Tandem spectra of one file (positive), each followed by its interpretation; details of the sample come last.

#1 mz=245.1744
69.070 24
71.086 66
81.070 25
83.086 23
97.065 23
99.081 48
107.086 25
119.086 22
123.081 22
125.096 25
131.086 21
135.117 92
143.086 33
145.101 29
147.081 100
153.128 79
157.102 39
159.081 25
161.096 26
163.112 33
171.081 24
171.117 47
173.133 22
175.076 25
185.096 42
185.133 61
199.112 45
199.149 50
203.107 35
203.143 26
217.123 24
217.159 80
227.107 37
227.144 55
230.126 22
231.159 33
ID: Best ion formula, uncertain: C13H25O4+. Confidence 0.58. Elutes at 16.7 min.
Annotated peaks: 231.159 = C12H23O4+ (loss of CH2); 173.133 = C13H17+ (loss of H8O4); 163.112 = C11H15O+ (loss of C2H10O3); 161.096 = C11H13O+ (loss of C2H12O3); 157.102 = C12H13+ (loss of CH12O4); 153.128 = C10H17O+ (loss of C3H8O3); 147.081 = C10H11O+ (loss of C3H14O3); 145.101 = C11H13+; 143.086 = C11H11+; 135.117 = C10H15+; 131.086 = C10H11+; 125.096 = C8H13O+; 123.081 = C8H11O+; 119.086 = C9H11+; 107.086 = C8H11+; 99.081 = C6H11O+; 97.065 = C6H9O+; 83.086 = C6H11+; 81.070 = C6H9+; 71.086 = C5H11+; 69.070 = C5H9+

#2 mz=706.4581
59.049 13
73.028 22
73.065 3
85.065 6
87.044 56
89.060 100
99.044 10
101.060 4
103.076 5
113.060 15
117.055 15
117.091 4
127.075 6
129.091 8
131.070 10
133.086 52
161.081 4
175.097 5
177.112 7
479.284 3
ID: Best ion formula, uncertain: C32H68NO15+. Confidence 0.51. Elutes at 16.0 min.
Annotated peaks: 177.112 = C8H17O4+; 175.097 = C8H15O4+; 133.086 = C6H13O3+; 131.070 = C6H11O3+; 129.091 = C7H13O2+; 127.075 = C7H11O2+; 117.091 = C6H13O2+; 117.055 = C5H9O3+; 113.060 = C6H9O2+; 103.076 = C5H11O2+; 101.060 = C5H9O2+; 99.044 = C5H7O2+; 89.060 = C4H9O2+; 87.044 = C4H7O2+; 85.065 = C5H9O+; 73.028 = C3H5O2+; 59.049 = C3H7O+

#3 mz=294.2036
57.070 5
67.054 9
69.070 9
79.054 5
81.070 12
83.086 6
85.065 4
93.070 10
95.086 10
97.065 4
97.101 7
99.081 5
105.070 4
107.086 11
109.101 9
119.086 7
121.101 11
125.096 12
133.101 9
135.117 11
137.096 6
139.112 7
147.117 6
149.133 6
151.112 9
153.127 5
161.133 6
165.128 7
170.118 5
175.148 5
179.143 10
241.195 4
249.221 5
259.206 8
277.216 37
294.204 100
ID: Best ion formula, uncertain: C15H29NNaO3+. This ion alone may not settle the call. Confidence 0.86. Elutes at 17.7 min.
Annotated peaks: 294.204 = C15H29NNaO3+ (precursor); 179.143 = C12H19O+; 175.148 = C13H19+; 170.118 = C9H16NO2+; 165.128 = C11H17O+; 161.133 = C12H17+; 153.127 = C10H17O+; 151.112 = C10H15O+; 149.133 = C11H17+; 147.117 = C11H15+; 139.112 = C9H15O+; 137.096 = C9H13O+; 135.117 = C10H15+; 133.101 = C10H13+; 125.096 = C8H13O+; 121.101 = C9H13+; 119.086 = C9H11+; 109.101 = C8H13+; 107.086 = C8H11+; 105.070 = C8H9+; 99.081 = C6H11O+; 97.101 = C7H13+; 97.065 = C6H9O+; 95.086 = C7H11+; 93.070 = C7H9+; 85.065 = C5H9O+; 83.086 = C6H11+; 81.070 = C6H9+; 79.054 = C6H7+; 69.070 = C5H9+; 67.054 = C5H7+; 57.070 = C4H9+

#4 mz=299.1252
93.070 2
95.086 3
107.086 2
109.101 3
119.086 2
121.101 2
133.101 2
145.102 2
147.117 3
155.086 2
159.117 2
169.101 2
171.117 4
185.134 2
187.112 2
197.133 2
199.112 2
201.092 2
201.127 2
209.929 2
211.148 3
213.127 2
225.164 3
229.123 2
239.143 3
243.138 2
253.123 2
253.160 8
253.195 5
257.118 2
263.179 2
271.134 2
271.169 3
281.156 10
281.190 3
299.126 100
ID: Ion formula C16H20NaO4+; adduct and structure open. This ion alone may not settle the call. Confidence 0.94. Elutes at 17.1 min.
Annotated peaks: 299.126 = C16H20NaO4+ (precursor); 257.118 = C16H17O3+ (loss of H3NaO); 229.123 = C15H17O2+ (loss of CH3NaO2); 213.127 = C15H17O+ (loss of CH3NaO3); 201.127 = C14H17O+ (loss of C2H3NaO3); 201.092 = C13H13O2+ (loss of C3H7NaO2); 199.112 = C14H15O+; 197.133 = C15H17+; 187.112 = C13H15O+; 185.134 = C14H17+; 171.117 = C13H15+; 169.101 = C13H13+; 159.117 = C12H15+; 155.086 = C12H11+; 147.117 = C11H15+; 145.102 = C11H13+; 133.101 = C10H13+; 121.101 = C9H13+; 119.086 = C9H11+; 109.101 = C8H13+; 107.086 = C8H11+; 95.086 = C7H11+; 93.070 = C7H9+

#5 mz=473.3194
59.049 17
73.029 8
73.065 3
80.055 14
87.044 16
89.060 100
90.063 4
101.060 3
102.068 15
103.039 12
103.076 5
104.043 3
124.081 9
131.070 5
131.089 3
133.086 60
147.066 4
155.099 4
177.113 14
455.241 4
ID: By mass alone: 103.039 C4H7O3+, 89.060 C4H9O2+, 87.044 C4H7O2+, 73.029 C3H5O2+, 59.049 C3H7O+. Possible markers: 89.060 (polyethylene glycol unit). Elutes at 15.8 min.

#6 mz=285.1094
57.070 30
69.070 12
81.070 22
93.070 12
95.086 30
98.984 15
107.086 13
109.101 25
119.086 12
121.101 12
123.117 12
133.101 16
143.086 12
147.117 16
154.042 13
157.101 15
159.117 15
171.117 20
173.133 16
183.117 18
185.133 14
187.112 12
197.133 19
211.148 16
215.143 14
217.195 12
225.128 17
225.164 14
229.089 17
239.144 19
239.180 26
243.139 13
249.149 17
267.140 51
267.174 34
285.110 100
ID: Likely formula C15H18O4 ([M+Na]+, ion C15H18NaO4+). Confidence 0.76. Elutes at 17.4 min.
Annotated peaks: 285.110 = C15H18NaO4+ (precursor); 187.112 = C13H15O+ (loss of C2H3NaO3); 183.117 = C14H15+; 173.133 = C13H17+; 171.117 = C13H15+; 159.117 = C12H15+; 157.101 = C12H13+; 154.042 = C11H6O+•; 147.117 = C11H15+; 143.086 = C11H11+; 133.101 = C10H13+; 123.117 = C9H15+; 121.101 = C9H13+; 119.086 = C9H11+; 109.101 = C8H13+; 107.086 = C8H11+; 95.086 = C7H11+; 93.070 = C7H9+; 81.070 = C6H9+; 69.070 = C5H9+; 57.070 = C4H9+

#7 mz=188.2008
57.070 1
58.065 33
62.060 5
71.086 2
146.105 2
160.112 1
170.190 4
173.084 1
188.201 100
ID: Likely formula C11H25NO ([M+H]+, ion C11H26NO+). Confidence 0.86. Elutes at 15.8 min.
Annotated peaks: 188.201 = C11H26NO+ (precursor); 170.190 = C11H24N+ (loss of H2O); 71.086 = C5H11+; 62.060 = C2H8NO+; 58.065 = C3H8N+

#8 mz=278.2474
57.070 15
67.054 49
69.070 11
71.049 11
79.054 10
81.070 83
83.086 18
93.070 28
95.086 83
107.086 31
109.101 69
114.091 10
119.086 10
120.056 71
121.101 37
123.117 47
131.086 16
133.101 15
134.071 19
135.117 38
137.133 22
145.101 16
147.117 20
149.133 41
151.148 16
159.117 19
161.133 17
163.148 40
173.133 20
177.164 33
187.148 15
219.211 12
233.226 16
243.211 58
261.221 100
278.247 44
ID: Probably FA 18:3 amide, C18H31NO, as [M+H]+. Confidence 0.74. Elutes at 17.5 min.
Annotated peaks: 278.247 = C18H32NO+ (precursor); 261.221 = C18H29O+ (loss of NH3); 243.211 = C18H27+ (loss of H2O + NH3); 233.226 = C17H29+ (loss of CH3NO); 219.211 = C16H27+ (loss of C2H5NO); 177.164 = C13H21+; 163.148 = C12H19+; 161.133 = C12H17+; 151.148 = C11H19+; 149.133 = C11H17+; 147.117 = C11H15+; 145.101 = C11H13+; 137.133 = C10H17+; 135.117 = C10H15+; 133.101 = C10H13+; 131.086 = C10H11+; 123.117 = C9H15+; 121.101 = C9H13+; 119.086 = C9H11+; 114.091 = C6H12NO+; 109.101 = C8H13+; 107.086 = C8H11+; 95.086 = C7H11+; 93.070 = C7H9+; 83.086 = C6H11+; 81.070 = C6H9+; 79.054 = C6H7+; 71.049 = C4H7O+; 69.070 = C5H9+; 67.054 = C5H7+; 57.070 = C4H9+

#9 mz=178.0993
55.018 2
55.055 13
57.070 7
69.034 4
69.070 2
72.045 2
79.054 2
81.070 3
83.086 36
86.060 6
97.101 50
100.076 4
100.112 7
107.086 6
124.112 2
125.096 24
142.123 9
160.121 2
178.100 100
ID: Likely formula C8H16ClNO ([M+H]+, ion C8H17ClNO+). Confidence 0.89. Elutes at 15.8 min.
Structure candidates for C8H16ClNO [M+H]+, most likely first: 8-chlorooctanamide, NC(=O)CCCCCCCCl: 34%; 3-chlorooctanamide, CCCCCC(Cl)CC(N)=O: 6%; not listed: 60%
Annotated peaks: 178.100 = C8H17ClNO+ (precursor); 142.123 = C8H16NO+ (loss of HCl); 100.112 = C6H14N+ (loss of C2H3ClO); 100.076 = C5H10NO+ (loss of C3H7Cl); 97.101 = C7H13+ (loss of CH4ClNO); 86.060 = C4H8NO+ (loss of C4H9Cl); 83.086 = C6H11+ (loss of C2H6ClNO); 81.070 = C6H9+ (loss of C2H8ClNO); 79.054 = C6H7+ (loss of C2H10ClNO); 69.070 = C5H9+; 69.034 = C4H5O+; 57.070 = C4H9+; 55.055 = C4H7+; 55.018 = C3H3O+

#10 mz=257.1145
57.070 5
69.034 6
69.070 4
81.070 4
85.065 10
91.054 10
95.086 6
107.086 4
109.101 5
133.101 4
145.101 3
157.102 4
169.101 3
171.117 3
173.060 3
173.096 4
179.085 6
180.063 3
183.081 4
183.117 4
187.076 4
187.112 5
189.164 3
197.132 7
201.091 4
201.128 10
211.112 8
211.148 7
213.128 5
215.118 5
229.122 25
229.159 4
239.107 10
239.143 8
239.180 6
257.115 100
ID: Best ion formula, uncertain: C14H18NaO3+. Confidence 0.60. Elutes at 17.5 min.
Annotated peaks: 257.115 = C14H18NaO3+ (precursor); 201.091 = C13H13O2+ (loss of CH5NaO); 187.112 = C13H15O+ (loss of CH3NaO2); 187.076 = C12H11O2+ (loss of C2H7NaO); 183.117 = C14H15+ (loss of H3NaO3); 183.081 = C13H11O+ (loss of CH7NaO2); 179.085 = C14H11+ (loss of H7NaO3); 173.096 = C12H13O+ (loss of C2H5NaO2); 173.060 = C11H9O2+ (loss of C3H9NaO); 171.117 = C13H15+ (loss of CH3NaO3); 169.101 = C13H13+ (loss of CH5NaO3); 157.102 = C12H13+; 145.101 = C11H13+; 133.101 = C10H13+; 109.101 = C8H13+; 107.086 = C8H11+; 95.086 = C7H11+; 91.054 = C7H7+; 85.065 = C5H9O+; 81.070 = C6H9+; 69.070 = C5H9+; 69.034 = C4H5O+; 57.070 = C4H9+

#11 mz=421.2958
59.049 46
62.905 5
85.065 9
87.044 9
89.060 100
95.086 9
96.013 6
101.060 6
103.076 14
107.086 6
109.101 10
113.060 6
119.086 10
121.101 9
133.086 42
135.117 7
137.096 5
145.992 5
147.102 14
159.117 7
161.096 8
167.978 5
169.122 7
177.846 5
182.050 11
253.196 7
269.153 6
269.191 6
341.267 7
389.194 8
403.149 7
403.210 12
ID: Best ion formula, uncertain: C25H41O5+. Confidence 0.61. Elutes at 16.6 min.
Annotated peaks: 341.267 = C20H37O4+ (loss of C5H4O); 169.122 = C10H17O2+; 161.096 = C11H13O+; 159.117 = C12H15+; 147.102 = C7H15O3+; 137.096 = C9H13O+; 135.117 = C10H15+; 121.101 = C9H13+; 119.086 = C9H11+; 113.060 = C6H9O2+; 109.101 = C8H13+; 107.086 = C8H11+; 103.076 = C5H11O2+; 101.060 = C5H9O2+; 95.086 = C7H11+; 87.044 = C4H7O2+; 85.065 = C5H9O+; 59.049 = C3H7O+

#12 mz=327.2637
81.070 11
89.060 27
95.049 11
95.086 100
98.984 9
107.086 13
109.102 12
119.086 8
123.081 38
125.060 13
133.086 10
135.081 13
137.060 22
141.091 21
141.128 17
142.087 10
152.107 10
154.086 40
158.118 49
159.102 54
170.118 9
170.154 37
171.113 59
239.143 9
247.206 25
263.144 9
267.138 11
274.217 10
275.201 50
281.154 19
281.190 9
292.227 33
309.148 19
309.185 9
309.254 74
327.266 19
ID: Likely formula C18H34N2O3 ([M+H]+, ion C18H35N2O3+). Confidence 0.85. Elutes at 15.8 min.
Annotated peaks: 327.266 = C18H35N2O3+ (precursor); 309.254 = C18H33N2O2+ (loss of H2O); 292.227 = C18H30NO2+ (loss of H2O + NH3); 274.217 = C18H28NO+ (loss of 2 H2O + NH3); 247.206 = C17H27O+ (loss of CH8N2O2); 171.113 = C8H15N2O2+; 170.154 = C10H20NO+; 170.118 = C9H16NO2+; 159.102 = C8H15O3+; 158.118 = C8H16NO2+; 154.086 = C8H12NO2+; 152.107 = C9H14NO+; 142.087 = C7H12NO2+; 141.128 = C9H17O+; 141.091 = C8H13O2+; 137.060 = C8H9O2+; 135.081 = C9H11O+; 125.060 = C7H9O2+; 123.081 = C8H11O+; 119.086 = C9H11+; 109.102 = C8H13+; 107.086 = C8H11+; 95.086 = C7H11+; 95.049 = C6H7O+; 81.070 = C6H9+

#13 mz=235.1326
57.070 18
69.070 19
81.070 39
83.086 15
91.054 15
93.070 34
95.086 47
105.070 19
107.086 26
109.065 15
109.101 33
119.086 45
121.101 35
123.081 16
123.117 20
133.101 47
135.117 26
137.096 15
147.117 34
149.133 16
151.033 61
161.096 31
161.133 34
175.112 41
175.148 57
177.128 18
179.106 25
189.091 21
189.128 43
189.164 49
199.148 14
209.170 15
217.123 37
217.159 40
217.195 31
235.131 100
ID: Likely formula C14H18O3 ([M+H]+, ion C14H19O3+). Confidence 0.78. Elutes at 17.5 min.
Annotated peaks: 235.131 = C14H19O3+ (precursor); 217.123 = C14H17O2+ (loss of H2O); 189.128 = C13H17O+ (loss of CH2O2); 189.091 = C12H13O2+ (loss of C2H6O); 179.106 = C11H15O2+ (loss of C3H4O); 177.128 = C12H17O+ (loss of C2H2O2); 175.112 = C12H15O+ (loss of C2H4O2); 161.133 = C12H17+ (loss of C2H2O3); 161.096 = C11H13O+ (loss of C3H6O2); 149.133 = C11H17+ (loss of C3H2O3); 147.117 = C11H15+ (loss of C3H4O3); 137.096 = C9H13O+ (loss of C5H6O2); 135.117 = C10H15+; 133.101 = C10H13+; 123.117 = C9H15+; 123.081 = C8H11O+; 121.101 = C9H13+; 119.086 = C9H11+; 109.101 = C8H13+; 109.065 = C7H9O+; 107.086 = C8H11+; 105.070 = C8H9+; 95.086 = C7H11+; 93.070 = C7H9+; 91.054 = C7H7+; 83.086 = C6H11+; 81.070 = C6H9+; 69.070 = C5H9+; 57.070 = C4H9+

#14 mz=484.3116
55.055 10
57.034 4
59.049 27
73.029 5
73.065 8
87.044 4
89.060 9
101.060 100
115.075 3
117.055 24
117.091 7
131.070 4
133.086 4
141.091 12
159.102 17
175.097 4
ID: Formula candidates: C22H46NO10+, score 0.41. By mass alone: 117.055 C5H9O3+, 89.060 C4H9O2+, 59.049 C3H7O+, 55.055 C4H7+. Elutes at 17.1 min.

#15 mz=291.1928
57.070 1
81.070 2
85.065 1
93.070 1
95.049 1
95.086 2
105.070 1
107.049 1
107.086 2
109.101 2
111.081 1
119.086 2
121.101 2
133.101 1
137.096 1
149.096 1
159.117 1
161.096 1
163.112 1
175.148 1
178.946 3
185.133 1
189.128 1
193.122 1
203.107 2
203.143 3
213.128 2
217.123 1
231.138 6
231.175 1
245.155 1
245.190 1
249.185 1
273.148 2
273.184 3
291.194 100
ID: By mass alone: 121.101 C9H13+, 109.101 C8H13+, 107.086 C8H11+, 95.086 C7H11+, 93.070 C7H9+, 81.070 C6H9+, 57.070 C4H9+. Elutes at 18.2 min.

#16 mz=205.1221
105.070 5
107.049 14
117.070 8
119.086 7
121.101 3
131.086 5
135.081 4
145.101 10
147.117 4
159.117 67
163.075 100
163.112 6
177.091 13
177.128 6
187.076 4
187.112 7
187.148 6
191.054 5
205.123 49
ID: [M+H-H2O]+ of C13H18O3, probably 2-Hydroxyibuprofen, CC(C(=O)O)c1ccc(CC(C)(C)O)cc1. Class: Phenylpropanoic acids. Confidence 0.80. Elutes at 15.7 min.
Structure candidates for C13H18O3 [M+H-H2O]+, most likely first: 2-Hydroxyibuprofen, CC(C(=O)O)c1ccc(CC(C)(C)O)cc1: 80%; 1-Hydroxyibuprofen, CC(C(=O)O)c1ccc(C(O)C(C)C)cc1: 3%; not listed: 17%
Annotated peaks: 205.123 = C13H17O2+ (precursor); 187.112 = C13H15O+ (loss of H2O); 177.128 = C12H17O+ (loss of CO); 177.091 = C11H13O2+ (loss of C2H4); 163.112 = C11H15O+ (loss of C2H2O); 163.075 = C10H11O2+ (loss of C3H6); 159.117 = C12H15+ (loss of CH2O2); 147.117 = C11H15+ (loss of C2H2O2); 145.101 = C11H13+ (loss of C2H4O2); 135.081 = C9H11O+ (loss of C4H6O); 131.086 = C10H11+ (loss of C3H6O2); 119.086 = C9H11+ (loss of C4H6O2); 117.070 = C9H9+ (loss of C4H8O2); 107.049 = C7H7O+ (loss of C6H10O); 105.070 = C8H9+

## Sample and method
Instrument: Q Exactive HF
Study design: Surface water samples from Luxembourgish rivers were collected roughly every four weeks and concentrated by solid-phase extraction. Extracts were screened for pharmaceuticals and their transformation products by non-target LC-HRMS. The design allows comparison of sampling year and month.
Material: river surface water
Setting: river, Luxembourg monitoring
Extract: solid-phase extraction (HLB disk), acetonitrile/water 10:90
Method: LC-HRMS Q Exactive HF, positive mode
Dataset: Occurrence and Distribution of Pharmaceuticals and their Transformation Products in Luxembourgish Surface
